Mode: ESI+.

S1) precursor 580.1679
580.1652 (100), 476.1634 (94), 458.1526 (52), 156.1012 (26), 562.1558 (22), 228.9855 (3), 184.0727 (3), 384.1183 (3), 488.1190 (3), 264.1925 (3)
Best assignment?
Mass differences fit H2O to 562.1558. Low-mass fragments fit 156.1012 C8H14NO2+. No formula scored well. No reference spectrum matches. RT = 497 s

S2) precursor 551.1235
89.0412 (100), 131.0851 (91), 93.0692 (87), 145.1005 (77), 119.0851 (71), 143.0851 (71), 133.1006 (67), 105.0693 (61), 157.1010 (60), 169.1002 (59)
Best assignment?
Low-mass fragments fit 169.1002 C13H13+, 157.1010 C12H13+, 145.1005 C11H13+, 143.0851 C11H11+, 133.1006 C10H13+, 131.0851 C10H11+, 119.0851 C9H11+, 105.0693 C8H9+, 93.0692 C7H9+. No formula scored well. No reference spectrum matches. RT = 501 s

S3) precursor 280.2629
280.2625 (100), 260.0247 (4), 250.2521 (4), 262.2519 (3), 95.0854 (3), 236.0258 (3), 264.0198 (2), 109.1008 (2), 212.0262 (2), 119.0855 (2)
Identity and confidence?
Ion formula C18H34NO+; adduct and structure open. RT = 502 s

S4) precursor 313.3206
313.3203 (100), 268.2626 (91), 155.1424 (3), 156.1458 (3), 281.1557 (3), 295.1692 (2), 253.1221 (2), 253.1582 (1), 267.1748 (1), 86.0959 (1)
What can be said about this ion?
[M+H]+ of C19H40N2O; a weak lead is N-[3-(dimethylamino)propyl]tetradecanamide, CCCCCCCCCCCCCC(=O)NCCCN(C)C or something close to it. Likely class: Fatty Acyls. RT = 502 s.
Structure candidates for C19H40N2O [M+H]+, most likely first: N-[3-(dimethylamino)propyl]tetradecanamide, CCCCCCCCCCCCCC(=O)NCCCN(C)C 65%; not listed 35%
Assigned peaks: 313.3203 C19H41N2O+ (precursor); 268.2626 C17H34NO+ (C2H7N lost)

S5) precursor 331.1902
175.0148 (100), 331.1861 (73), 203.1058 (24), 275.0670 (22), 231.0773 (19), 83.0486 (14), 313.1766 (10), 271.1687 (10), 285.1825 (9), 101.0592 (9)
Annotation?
Low-mass fragments fit 101.0592 C5H9O2+, 83.0486 C5H7O+. No formula scored well. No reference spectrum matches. RT = 506 s

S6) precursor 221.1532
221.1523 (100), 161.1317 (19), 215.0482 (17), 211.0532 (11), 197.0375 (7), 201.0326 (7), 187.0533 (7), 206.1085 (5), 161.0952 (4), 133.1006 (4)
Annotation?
Ion C14H21O2+, likely [M+H]+ of C14H20O2; structure open. RT = 509 s

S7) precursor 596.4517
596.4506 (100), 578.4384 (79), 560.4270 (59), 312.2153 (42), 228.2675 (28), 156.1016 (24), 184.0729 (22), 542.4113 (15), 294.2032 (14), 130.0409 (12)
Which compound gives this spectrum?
Ion C34H62NO7+, likely [M+H]+ of C34H61NO7; structure open. RT = 513 s.
Assigned peaks: 596.4506 C34H62NO7+ (precursor); 578.4384 C34H60NO6+ (H2O lost); 560.4270 C34H58NO5+ (2 H2O lost); 312.2153 C17H30NO4+; 228.2675 C15H34N+; 184.0729 C9H12O4+•; 156.1016 C8H14NO2+; 130.0409 C9H6O+•

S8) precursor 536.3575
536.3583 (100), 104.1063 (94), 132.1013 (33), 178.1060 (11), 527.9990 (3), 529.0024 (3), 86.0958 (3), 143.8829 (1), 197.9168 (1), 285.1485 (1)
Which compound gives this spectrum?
Ion formula probably C30H50NO7+. This ion alone may not settle the call. RT = 516 s.
Assigned peaks: 536.3583 C30H50NO7+ (precursor); 178.1060 C7H16NO4+; 132.1013 C6H14NO2+; 104.1063 C5H14NO+

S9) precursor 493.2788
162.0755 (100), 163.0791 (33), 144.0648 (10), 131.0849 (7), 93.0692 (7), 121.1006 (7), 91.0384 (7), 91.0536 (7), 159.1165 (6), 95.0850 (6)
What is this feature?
Ion formula C27H41O8+; adduct and structure open. A better scan would help confirm this. Some main peaks are unassigned, so the spectrum may be mixed. RT = 516 s

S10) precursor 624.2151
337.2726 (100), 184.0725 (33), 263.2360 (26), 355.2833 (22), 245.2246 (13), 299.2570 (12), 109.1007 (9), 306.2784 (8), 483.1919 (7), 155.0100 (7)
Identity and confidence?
Low-mass fragments fit 109.1007 C8H13+. No formula scored well. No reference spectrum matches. RT = 518 s

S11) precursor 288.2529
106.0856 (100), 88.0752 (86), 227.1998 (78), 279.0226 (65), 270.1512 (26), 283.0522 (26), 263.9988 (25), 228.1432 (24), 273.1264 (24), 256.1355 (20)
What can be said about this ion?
Lauryl diethanolamide, CCCCCCCCCCCC(=O)N(CCO)CCO or a close isomer (C16H33NO3, [M+H]+). RT = 518 s

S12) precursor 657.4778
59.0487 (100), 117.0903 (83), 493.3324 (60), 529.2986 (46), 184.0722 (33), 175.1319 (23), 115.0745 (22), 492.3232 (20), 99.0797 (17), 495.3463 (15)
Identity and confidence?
Low-mass fragments fit 117.0903 C6H13O2+, 115.0745 C6H11O2+, 99.0797 C6H11O+, 59.0487 C3H7O+. No formula scored well. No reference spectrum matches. RT = 525 s

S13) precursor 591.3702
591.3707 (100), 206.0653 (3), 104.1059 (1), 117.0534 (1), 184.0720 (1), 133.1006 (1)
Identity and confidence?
Ion formula C28H56NaO11+; adduct and structure open. This ion alone may not settle the call. RT = 529 s

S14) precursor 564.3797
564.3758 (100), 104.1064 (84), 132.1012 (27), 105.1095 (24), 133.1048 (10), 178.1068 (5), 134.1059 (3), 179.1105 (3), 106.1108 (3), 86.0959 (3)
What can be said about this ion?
[M+H]+ of C32H51NO7; a weak lead is LDGCC 22:6, CCC=CCC=CCC=CCC=CCC=CCC=CCCC(=O)OCC(O)COC(OCC[N+](C)(C)C)C(=O)[O-] or something close to it. What was isolated is the M+2 isotope of that ion. RT = 532 s

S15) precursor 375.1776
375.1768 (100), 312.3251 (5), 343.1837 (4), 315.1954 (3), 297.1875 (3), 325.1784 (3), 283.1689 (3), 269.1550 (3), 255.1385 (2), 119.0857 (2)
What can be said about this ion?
Ion formula probably C19H28NaO6+. RT = 537 s

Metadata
Source given for the study: environmental samples
Acquired on: LTQ Orbitrap Elite
Sample: setting: surf zone; material: seawater or river water; site: Imperial Beach; extract: PPL solid-phase extraction; method: LC-MS/MS positive mode, LTQ Orbitrap Elite; latitude and longitude as deposited: 32.58 N, 117.13 W
Dataset: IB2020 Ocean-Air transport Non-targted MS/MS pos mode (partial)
